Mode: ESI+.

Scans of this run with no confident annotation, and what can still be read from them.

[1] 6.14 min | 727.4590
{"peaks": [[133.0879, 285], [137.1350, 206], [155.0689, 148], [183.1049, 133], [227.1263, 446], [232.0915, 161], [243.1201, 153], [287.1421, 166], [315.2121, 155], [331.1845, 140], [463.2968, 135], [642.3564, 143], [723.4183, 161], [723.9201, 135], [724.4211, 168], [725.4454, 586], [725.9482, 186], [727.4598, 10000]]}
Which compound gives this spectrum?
Best ion formula, uncertain: C37H68NaO12+. This ion alone may not settle the call.

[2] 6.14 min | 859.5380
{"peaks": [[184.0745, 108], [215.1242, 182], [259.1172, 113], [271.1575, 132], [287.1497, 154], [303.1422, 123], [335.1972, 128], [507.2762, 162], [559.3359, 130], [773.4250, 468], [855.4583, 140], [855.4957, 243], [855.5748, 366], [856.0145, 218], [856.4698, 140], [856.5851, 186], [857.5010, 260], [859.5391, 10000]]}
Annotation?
Best ion formula, uncertain: C43H80NaO15+. A better scan would help confirm this.

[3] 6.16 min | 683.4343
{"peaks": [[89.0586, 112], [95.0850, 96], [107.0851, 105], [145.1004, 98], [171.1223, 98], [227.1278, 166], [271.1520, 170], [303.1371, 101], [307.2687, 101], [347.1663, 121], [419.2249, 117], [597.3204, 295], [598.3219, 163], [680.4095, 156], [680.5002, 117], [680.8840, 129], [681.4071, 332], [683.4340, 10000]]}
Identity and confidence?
Best ion formula, uncertain: C37H63O11+. A better scan would help confirm this.

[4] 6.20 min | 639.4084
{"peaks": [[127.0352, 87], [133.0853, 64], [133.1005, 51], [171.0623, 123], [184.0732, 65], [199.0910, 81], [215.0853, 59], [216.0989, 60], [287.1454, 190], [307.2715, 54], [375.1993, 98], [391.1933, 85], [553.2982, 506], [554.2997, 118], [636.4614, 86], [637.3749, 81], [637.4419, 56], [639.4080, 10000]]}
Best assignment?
Likely formula C33H60O10 ([M+Na]+, ion C33H60NaO10+).
Assigned peaks: 133.0853: C6H13O3+ | 133.1005: C10H13+ | 171.0623: C6H12NaO4+ | 184.0732: C9H12O4+• | 215.0853: C17H11+ | 375.1993: C16H32NaO8+ | 391.1933: C16H32NaO9+ | 553.2982: C27H46NaO10+ (C6H14 lost) | 639.4080: C33H60NaO10+ (precursor)

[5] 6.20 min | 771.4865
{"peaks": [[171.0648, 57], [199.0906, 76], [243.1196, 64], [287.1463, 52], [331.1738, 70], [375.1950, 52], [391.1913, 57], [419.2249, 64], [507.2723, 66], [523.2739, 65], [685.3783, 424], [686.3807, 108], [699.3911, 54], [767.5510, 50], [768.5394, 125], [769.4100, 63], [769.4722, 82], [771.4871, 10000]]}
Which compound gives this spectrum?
Best ion formula, uncertain: C41H71O13+. A better scan would help confirm this.

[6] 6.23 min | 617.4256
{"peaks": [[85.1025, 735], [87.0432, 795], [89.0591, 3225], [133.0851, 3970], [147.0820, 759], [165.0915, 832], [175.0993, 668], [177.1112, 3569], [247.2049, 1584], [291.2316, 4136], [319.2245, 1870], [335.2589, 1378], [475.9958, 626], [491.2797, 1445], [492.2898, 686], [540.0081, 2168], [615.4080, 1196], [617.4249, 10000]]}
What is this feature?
Composition C33H61O10+; not identified further. This ion alone may not settle the call.

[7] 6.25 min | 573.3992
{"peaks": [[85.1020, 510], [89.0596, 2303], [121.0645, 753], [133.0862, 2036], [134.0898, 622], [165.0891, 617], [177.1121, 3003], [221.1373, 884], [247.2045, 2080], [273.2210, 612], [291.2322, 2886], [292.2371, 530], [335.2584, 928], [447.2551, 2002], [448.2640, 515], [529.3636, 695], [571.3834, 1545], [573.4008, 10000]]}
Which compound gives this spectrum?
Likely formula C31H56O9 ([M+H]+, ion C31H57O9+).
Possible structures for C31H56O9 [M+H]+ (probability): CCCCCCC(C)(C)c1ccc(OCCOCCOCCOCCOCCOCCOCCOCCO)cc1: 0.18 | CCCCCCCCCc1ccc(OCCOCCOCCOCCOCCOCCOCCOCCO)cc1: 0.15 | none of these: 0.67
Assigned peaks: 85.1020: C6H13+ | 121.0645: C8H9O+ | 273.2210: C19H29O+ | 291.2322: C19H31O2+ | 335.2584: C21H35O3+ | 573.4008: C31H57O9+ (precursor)

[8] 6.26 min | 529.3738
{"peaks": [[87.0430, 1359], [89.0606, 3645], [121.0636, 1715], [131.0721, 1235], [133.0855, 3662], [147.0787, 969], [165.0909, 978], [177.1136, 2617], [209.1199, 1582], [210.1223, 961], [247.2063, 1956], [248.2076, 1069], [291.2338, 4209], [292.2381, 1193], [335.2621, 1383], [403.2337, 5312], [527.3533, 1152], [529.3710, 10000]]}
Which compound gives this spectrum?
Composition C29H53O8+; not identified further. This ion alone may not settle the call.

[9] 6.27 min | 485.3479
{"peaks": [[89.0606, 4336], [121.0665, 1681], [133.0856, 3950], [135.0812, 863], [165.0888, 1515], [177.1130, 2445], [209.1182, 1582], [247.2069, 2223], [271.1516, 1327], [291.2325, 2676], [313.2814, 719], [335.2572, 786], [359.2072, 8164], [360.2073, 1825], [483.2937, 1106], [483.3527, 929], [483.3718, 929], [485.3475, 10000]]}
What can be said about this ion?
Best ion formula, uncertain: C27H49O7+. A better scan would help confirm this.
Possible structures for C27H48O7 [M+H]+ (probability): CCCCCCCCCc1ccc(OCCOCCOCCOCCOCCOCCO)cc1: 0.22 | CCCCCCCCCOCCOCCOCCOCCOCCOCCOc1ccccc1: 0.05 | CCCCCCCCCc1ccccc1OCCOCCOCCOCCOCCOCCO: 0.04 | CCCCCCC(C)(C)c1ccc(OCCOCCOCCOCCOCCOCCO)cc1: 0.04 | CCCCCC(C)(CC)c1ccc(OCCOCCOCCOCCOCCOCCO)cc1: 0.04 | none of these: 0.61
Assigned peaks: 135.0812: C9H11O+ | 209.1182: C12H17O3+ | 291.2325: C19H31O2+ | 335.2572: C21H35O3+ | 359.2072: C18H31O7+ | 485.3475: C27H49O7+ (precursor)

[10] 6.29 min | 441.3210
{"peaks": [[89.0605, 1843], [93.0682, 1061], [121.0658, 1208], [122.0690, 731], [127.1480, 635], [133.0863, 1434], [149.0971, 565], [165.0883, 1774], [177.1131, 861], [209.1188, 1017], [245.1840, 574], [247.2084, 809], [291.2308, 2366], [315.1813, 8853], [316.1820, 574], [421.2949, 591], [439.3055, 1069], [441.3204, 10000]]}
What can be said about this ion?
Best ion formula, uncertain: C25H45O6+. A better scan would help confirm this.
Possible structures for C25H44O6 [M+H]+ (probability): CCCCCCCCCc1ccc(OCCOCCOCCOCCOCCO)cc1: 0.24 | CCCCCCCCCc1ccccc1OCCOCCOCCOCCOCCO: 0.03 | none of these: 0.73
Assigned peaks: 121.0658: C8H9O+ | 127.1480: C9H19+ | 149.0971: C10H13O+ | 315.1813: C16H27O6+ | 441.3204: C25H45O6+ (precursor)

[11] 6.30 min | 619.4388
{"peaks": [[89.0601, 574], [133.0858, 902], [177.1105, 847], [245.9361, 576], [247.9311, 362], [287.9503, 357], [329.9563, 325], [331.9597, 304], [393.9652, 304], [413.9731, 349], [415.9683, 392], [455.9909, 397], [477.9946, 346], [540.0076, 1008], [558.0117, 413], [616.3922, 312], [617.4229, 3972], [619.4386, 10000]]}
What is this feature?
Best ion formula, uncertain: C31H64NaO10+. This ion alone may not settle the call.

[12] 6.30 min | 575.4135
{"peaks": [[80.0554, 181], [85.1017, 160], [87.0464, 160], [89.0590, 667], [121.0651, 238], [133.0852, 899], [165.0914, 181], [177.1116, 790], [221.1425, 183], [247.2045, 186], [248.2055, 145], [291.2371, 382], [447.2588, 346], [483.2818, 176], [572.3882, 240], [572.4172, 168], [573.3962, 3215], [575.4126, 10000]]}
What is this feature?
Composition C29H60NaO9+; not identified further. This ion alone may not settle the call.

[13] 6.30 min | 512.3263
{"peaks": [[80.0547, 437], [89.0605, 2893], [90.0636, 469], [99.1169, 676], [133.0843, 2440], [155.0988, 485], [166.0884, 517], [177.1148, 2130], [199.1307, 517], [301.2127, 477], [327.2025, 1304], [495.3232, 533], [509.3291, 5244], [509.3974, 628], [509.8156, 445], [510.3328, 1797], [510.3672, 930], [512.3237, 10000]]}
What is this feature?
Fragments with one fitting formula: 99.1169 C7H15+. Formula: undetermined. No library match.

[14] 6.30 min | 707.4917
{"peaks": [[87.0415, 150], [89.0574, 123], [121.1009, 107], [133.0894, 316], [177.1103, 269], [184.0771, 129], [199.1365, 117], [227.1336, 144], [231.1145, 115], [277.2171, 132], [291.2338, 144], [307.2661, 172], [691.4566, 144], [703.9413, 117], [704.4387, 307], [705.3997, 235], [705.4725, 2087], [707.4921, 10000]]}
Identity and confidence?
Best ion formula, uncertain: C46H69NaO2P+. A better scan would help confirm this.

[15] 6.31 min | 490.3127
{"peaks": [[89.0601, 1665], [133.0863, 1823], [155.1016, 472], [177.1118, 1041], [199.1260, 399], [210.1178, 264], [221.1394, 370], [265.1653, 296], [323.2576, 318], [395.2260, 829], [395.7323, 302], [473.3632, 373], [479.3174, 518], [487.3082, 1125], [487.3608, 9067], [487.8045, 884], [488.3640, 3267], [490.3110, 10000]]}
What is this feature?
Fragments with one fitting formula: 133.0863 C6H13O3+, 89.0601 C4H9O2+. Commonly read as 133.0863 (polyethylene glycol unit), 89.0601 (polyethylene glycol unit), though other structures fit. Formula: undetermined. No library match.

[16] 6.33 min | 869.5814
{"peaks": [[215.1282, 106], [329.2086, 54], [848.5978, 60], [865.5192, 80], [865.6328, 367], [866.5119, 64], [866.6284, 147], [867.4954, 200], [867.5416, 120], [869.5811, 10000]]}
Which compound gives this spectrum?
Best ion formula, uncertain: C42H86NaO16+. This ion alone may not settle the call.

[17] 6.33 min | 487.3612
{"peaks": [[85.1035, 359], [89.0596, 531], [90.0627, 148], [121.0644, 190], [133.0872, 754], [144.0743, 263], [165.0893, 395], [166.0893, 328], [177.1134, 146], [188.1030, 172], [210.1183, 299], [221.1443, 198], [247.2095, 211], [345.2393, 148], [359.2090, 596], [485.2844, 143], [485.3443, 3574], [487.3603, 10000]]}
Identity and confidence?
Best ion formula, uncertain: C25H52NaO7+. This ion alone may not settle the call.

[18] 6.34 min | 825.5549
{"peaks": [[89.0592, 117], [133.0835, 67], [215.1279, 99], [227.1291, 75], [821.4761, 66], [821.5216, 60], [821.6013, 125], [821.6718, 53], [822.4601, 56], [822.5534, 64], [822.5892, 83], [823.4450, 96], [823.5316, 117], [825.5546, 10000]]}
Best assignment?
Best ion formula, uncertain: C40H82NaO15+. This ion alone may not settle the call.

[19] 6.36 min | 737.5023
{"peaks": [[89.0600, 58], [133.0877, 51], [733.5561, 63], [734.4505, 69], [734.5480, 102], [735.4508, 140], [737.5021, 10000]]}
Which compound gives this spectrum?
Best ion formula, uncertain: C36H74NaO13+. A better scan would help confirm this.

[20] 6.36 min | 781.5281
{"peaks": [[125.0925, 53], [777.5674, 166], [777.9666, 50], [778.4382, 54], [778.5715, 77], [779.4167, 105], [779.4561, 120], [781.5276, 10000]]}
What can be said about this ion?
Best ion formula, uncertain: C38H78NaO14+. This ion alone may not settle the call.

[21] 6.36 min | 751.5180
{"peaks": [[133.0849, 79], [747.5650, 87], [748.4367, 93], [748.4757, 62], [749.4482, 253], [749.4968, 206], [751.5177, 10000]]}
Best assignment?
Best ion formula, uncertain: C43H77O6P2+. A better scan would help confirm this.

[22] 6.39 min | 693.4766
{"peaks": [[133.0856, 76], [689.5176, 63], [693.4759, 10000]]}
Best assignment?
Tentatively CCCCCCCCCCCCOCCOCCOCCOCCOCCOCCOCCOCCOCCOCCOCCO or a related isomer (C34H70O12, [M+Na]+). This ion alone may not settle the call.
Assigned peaks: 133.0856: C6H13O3+ | 693.4759: C34H70NaO12+ (precursor)

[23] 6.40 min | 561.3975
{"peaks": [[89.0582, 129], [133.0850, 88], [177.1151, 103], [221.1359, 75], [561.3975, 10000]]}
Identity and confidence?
Best ion formula, uncertain: C28H58NaO9+. A better scan would help confirm this.

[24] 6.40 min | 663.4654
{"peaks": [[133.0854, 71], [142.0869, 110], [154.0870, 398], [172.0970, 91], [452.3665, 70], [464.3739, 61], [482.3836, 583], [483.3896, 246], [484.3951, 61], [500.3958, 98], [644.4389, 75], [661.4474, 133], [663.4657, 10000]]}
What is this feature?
Composition C33H68NaO11+; not identified further. This ion alone may not settle the call.

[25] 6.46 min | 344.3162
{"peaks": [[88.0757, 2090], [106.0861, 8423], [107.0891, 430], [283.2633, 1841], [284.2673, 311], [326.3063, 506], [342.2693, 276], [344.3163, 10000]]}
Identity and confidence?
[M+H]+ of C20H41NO3; probably N,N-bis(2-hydroxyethyl)hexadecanamide, CCCCCCCCCCCCCCCC(=O)N(CCO)CCO or a near isomer.
Possible structures for C20H41NO3 [M+H]+ (probability): N,N-bis(2-hydroxyethyl)hexadecanamide, CCCCCCCCCCCCCCCC(=O)N(CCO)CCO: 0.78 | none of these: 0.22
Assigned peaks: 88.0757: C4H10NO+ | 106.0861: C4H12NO2+ | 283.2633: C18H35O2+ (C2H7NO lost) | 326.3063: C20H40NO2+ (H2O lost) | 344.3163: C20H42NO3+ (precursor)
